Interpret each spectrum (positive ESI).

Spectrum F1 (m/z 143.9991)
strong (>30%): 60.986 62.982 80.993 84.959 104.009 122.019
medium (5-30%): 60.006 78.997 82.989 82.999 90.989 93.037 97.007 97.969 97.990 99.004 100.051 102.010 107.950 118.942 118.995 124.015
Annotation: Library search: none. No confident formula. Elutes at 4.8 min.

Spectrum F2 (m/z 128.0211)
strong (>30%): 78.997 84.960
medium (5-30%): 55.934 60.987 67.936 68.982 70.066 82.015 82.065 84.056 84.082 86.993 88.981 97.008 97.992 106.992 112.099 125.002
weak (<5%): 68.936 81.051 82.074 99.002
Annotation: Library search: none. No confident formula. Losses from the precursor: CH2O2 to 82.015. Elutes at 4.9 min.

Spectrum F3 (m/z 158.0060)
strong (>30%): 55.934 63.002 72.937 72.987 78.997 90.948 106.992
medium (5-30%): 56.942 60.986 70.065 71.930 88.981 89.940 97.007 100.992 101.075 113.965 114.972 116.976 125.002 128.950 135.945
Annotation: Likely inorganic or metal-containing ion. Estimated probability 0.80. Elutes at 5.0 min.

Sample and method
Instrument: maXis
Study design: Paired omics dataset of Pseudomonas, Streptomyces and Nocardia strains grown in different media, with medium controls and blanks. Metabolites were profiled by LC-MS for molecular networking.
Run type: blank
Title: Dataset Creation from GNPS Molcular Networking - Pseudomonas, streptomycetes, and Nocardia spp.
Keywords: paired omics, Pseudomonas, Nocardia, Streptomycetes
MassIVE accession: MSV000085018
